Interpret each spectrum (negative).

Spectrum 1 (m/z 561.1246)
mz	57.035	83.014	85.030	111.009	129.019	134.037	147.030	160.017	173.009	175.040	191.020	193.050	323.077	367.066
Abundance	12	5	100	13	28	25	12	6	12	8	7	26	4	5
label	C3H5O-	C4H3O2-	C4H5O2-	C5H3O3-	C5H5O4-	C8H6O2-•	C5H7O5-	-	C6H5O6-	C10H7O3-	C6H7O7-	C10H9O4-	-	-
Annotation: [M-H]- of C26H26O14; a weak lead is COc1cc(C=CC(=O)OC(C(=O)O)C(O)C(OC(=O)C=Cc2ccc(O)c(OC)c2)C(O)C(=O)O)ccc1O or something close to it. CE 27.5.

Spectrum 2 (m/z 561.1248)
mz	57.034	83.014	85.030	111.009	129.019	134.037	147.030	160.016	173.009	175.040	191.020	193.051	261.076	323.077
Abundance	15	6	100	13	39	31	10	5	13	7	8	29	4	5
label	C3H5O-	C4H3O2-	C4H5O2-	C5H3O3-	C5H5O4-	C8H6O2-•	C5H7O5-	-	C6H5O6-	C10H7O3-	C6H7O7-	C10H9O4-	-	C15H15O8-
Annotation: [M-H]- of C26H26O14; a weak lead is COc1cc(C=CC(=O)OC(C(=O)O)C(O)C(OC(=O)C=Cc2ccc(O)c(OC)c2)C(O)C(=O)O)ccc1O or something close to it. CE 27.5.

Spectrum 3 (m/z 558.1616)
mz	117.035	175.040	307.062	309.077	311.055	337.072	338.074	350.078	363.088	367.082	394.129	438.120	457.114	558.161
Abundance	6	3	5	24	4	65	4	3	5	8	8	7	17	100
label	C8H5O-	C10H7O3-	C18H11O5-	C18H13O5-	-	C19H13O6-	-	-	C21H15O6-	C20H15O7-	C19H22O9-•	C23H20NO8-	C23H21O10-	precursor
Annotation: C27H28NO12-; most likely C27H29NO12 as [M-H]-. No structure assigned. CE 27.5.

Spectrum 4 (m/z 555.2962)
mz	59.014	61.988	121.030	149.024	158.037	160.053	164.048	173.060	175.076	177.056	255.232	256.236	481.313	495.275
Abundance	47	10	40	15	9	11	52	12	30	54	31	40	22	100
label	C2H3O2-	-	C7H5O2-	C8H5O3-	-	C10H8O2-•	C9H8O3-•	C11H9O2-	C11H11O2-	C10H9O3-	-	-	-	C30H39O6- (loss of C2H4O2)
Annotation: Tentative composition C32H43O8-. CE 27.5.

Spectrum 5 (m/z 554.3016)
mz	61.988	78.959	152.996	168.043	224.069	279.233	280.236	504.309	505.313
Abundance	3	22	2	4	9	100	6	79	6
label	-	-	-	-	-	C18H31O2-	-	-	-
Annotation: Likely the lipid LPC 18:2 (C26H50NO7P, [M+Cl]-). CE 27.5.

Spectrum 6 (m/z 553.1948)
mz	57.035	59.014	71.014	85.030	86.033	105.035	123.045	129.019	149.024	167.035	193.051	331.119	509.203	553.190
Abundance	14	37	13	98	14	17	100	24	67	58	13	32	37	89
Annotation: Fragments with one fitting formula: 149.024 C8H5O3-, 123.045 C7H7O2-, 85.030 C4H5O2-, 71.014 C3H3O2-, 59.014 C2H3O2-, 57.035 C3H5O-. Candidate ion formulas, none certain: C26H33O13- (score 0.39, explains 90%). CE 27.5.

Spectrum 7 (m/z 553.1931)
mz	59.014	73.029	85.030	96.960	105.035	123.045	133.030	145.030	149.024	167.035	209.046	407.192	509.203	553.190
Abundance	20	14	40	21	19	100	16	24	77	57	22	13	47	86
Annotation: Fragments with one fitting formula: 149.024 C8H5O3-, 123.045 C7H7O2-, 85.030 C4H5O2-, 73.029 C3H5O2-, 59.014 C2H3O2-. CE 27.5.

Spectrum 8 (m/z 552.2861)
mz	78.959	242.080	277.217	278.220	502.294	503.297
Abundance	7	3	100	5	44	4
label	-	-	C18H29O2-	-	-	-
Annotation: A weak lead: LPC 18:3, C26H48NO7P, [M+Cl]-. CE 27.5.

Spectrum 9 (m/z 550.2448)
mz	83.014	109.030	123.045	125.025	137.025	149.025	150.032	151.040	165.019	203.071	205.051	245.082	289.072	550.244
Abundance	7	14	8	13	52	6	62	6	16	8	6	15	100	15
label	C4H3O2-	C6H5O2-	C7H7O2-	C6H5O3-	C7H5O3-	C8H5O3-	C8H6O3-•	C8H7O3-	C8H5O4-	C12H11O3-	C11H9O4-	C14H13O4-	C15H13O6-	precursor
Annotation: Tentative composition C31H36NO8-. CE 27.5.

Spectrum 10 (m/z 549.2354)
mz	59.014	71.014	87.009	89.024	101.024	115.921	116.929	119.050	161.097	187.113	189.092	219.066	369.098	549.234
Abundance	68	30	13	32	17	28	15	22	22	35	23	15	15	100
label	C2H3O2-	C3H3O2-	C3H3O3-	C3H5O3-	C4H5O3-	-	-	C8H7O-	C11H13O-	C13H15O-	C12H13O2-	C12H11O4-	-	precursor
Annotation: C28H37O11-; most likely C28H38O11 as [M-H]-. No structure assigned. CE 27.5.

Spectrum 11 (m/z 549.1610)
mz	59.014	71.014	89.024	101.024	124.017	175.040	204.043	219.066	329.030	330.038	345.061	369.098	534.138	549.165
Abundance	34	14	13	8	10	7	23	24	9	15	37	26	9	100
label	C2H3O2-	C3H3O2-	C3H5O3-	C4H5O3-	C6H4O3-•	C10H7O3-	C11H8O4-•	C12H11O4-	C16H9O8-	-	-	C20H17O7-	C25H26O13-•	precursor
Annotation: Tentative composition C26H29O13-. CE 27.5.

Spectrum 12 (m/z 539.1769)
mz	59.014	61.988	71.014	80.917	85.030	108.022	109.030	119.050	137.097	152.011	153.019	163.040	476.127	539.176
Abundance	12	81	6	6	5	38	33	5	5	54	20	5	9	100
label	C2H3O2-	-	C3H3O2-	-	C4H5O2-	C6H4O2-•	C6H5O2-	C8H7O-	C9H13O-	C7H4O4-•	C7H5O4-	C9H7O3-	-	precursor
Annotation: Composition C25H31O13-; not identified further. CE 27.5.

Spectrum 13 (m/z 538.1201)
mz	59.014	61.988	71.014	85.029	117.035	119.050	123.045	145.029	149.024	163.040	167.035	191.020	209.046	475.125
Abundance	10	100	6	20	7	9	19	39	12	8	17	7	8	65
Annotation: Candidate ion formulas, none certain: C23H24NO14- (score 0.88, explains 94%). Assuming C23H24NO14-: main product ions: 209.046 C10H9O5-, 191.020 C6H7O7-, 167.035 C8H7O4-, 163.040 C9H7O3-, 149.024 C8H5O3-, 145.029 C9H5O2-, 123.045 C7H7O2-, 119.050 C8H7O-, 117.035 C8H5O-, 85.029 C4H5O2-, 71.014 C3H3O2-, 59.014 C2H3O2-. CE 27.5.

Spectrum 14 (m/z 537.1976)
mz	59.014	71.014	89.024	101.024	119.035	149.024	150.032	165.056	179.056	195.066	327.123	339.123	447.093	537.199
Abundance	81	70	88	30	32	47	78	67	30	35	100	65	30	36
label	C2H3O2-	C3H3O2-	C3H5O3-	C4H5O3-	C4H7O4-	C8H5O3-	C8H6O3-•	C9H9O3-	C6H11O6-	C10H11O4-	C19H19O5-	-	-	precursor
Annotation: [M-H]- of C26H34O12; a weak lead is COc1cc(C(O)C(COC2OC(CO)C(O)C(O)C2O)Oc2ccc(C=CCO)cc2OC)ccc1O or something close to it. CE 27.5.

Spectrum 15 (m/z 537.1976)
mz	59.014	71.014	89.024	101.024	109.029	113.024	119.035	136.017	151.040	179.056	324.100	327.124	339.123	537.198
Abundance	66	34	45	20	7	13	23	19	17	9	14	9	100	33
label	C2H3O2-	C3H3O2-	C3H5O3-	C4H5O3-	C6H5O2-	C5H5O3-	C4H7O4-	C7H4O3-•	C8H7O3-	C6H11O6-	-	C19H19O5-	-	precursor
Annotation: C26H33O12-; most likely C26H34O12 as [M-H]-. No structure assigned. CE 27.5.

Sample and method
Study organism: Zanthoxylum armatum
MS platform: Q Exactive
Data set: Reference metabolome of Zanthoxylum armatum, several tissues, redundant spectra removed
